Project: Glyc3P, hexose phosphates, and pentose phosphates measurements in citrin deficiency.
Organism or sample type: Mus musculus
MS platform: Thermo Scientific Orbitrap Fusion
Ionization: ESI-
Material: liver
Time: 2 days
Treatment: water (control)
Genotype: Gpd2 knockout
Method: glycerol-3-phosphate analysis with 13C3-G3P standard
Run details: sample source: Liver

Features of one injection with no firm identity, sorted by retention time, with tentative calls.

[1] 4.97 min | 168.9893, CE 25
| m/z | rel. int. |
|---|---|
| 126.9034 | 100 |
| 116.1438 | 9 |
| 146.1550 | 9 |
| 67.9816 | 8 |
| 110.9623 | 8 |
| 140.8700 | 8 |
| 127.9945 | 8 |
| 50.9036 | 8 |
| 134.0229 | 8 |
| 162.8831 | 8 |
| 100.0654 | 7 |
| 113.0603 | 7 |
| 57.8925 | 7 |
Likely inorganic or metal-containing ion.

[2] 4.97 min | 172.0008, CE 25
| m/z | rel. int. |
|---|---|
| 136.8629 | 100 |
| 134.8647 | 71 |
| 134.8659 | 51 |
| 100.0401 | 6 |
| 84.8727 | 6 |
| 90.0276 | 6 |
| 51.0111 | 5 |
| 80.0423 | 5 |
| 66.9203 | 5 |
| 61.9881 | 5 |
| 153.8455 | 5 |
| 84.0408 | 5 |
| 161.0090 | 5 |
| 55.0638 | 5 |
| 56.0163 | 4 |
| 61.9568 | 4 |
Likely inorganic or metal-containing ion. This scan alone may not settle the call.

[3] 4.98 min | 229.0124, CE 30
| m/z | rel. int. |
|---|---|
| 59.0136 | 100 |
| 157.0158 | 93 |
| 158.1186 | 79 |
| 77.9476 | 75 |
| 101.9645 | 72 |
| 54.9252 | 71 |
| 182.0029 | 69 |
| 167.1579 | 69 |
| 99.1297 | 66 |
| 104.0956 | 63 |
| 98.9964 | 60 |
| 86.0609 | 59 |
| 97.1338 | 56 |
Ion formula probably C5H10O8P-. This scan alone may not settle the call. Some main peaks are unassigned, so the spectrum may be mixed.
